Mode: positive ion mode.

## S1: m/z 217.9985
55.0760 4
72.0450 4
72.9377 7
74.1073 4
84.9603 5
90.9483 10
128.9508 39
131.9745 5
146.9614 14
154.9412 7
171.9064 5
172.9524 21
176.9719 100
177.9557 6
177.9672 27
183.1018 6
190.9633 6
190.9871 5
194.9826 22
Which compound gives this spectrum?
Likely inorganic or metal-containing ion. Observed at 9 s.

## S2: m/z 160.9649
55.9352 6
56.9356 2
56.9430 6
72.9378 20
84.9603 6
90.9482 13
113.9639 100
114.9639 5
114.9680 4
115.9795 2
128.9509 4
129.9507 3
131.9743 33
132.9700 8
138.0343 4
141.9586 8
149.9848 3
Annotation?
Likely inorganic or metal-containing ion. Observed at 10 s.

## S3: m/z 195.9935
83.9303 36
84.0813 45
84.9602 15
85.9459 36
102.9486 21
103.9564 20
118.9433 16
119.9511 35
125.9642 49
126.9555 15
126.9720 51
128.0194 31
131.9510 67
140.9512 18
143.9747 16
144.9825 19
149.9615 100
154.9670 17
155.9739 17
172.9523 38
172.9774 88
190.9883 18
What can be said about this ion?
Likely inorganic or metal-containing ion. Observed at 12 s.

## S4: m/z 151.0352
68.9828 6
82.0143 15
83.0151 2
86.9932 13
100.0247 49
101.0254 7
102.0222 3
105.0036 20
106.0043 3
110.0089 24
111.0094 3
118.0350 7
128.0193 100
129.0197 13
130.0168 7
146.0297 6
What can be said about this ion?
Probably not a sample metabolite as such: magnesium adduct ion, MgC5H7N2O2+. Observed at 13 s.

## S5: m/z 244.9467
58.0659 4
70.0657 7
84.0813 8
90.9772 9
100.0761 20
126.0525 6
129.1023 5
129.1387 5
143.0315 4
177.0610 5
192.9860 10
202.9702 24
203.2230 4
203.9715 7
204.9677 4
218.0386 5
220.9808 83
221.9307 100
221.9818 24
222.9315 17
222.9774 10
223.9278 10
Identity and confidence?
Likely inorganic or metal-containing ion. Observed at 13 s.

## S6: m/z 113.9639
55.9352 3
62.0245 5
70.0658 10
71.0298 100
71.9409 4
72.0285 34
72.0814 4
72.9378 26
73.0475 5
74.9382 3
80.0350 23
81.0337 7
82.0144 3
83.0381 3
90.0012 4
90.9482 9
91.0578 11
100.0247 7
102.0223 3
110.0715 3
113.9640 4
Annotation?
Probably not a sample metabolite as such: iron adduct ion, FeC2H4NO+. A better scan would help confirm this. Observed at 13 s.

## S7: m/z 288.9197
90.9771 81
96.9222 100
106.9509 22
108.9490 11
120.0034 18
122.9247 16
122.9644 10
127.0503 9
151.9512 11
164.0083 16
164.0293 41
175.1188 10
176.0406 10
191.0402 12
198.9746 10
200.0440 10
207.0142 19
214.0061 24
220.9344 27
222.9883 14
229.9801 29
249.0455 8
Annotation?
Likely inorganic or metal-containing ion. Observed at 14 s.

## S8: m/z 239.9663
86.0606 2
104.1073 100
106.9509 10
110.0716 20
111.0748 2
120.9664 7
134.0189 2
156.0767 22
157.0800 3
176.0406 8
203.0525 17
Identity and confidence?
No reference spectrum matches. No confident formula. Observed at 14 s.

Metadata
Sample origin: Homo sapiens
Mass spectrometer: Q Exactive
Study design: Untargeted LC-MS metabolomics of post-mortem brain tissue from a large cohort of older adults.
Material: brain tissue
Data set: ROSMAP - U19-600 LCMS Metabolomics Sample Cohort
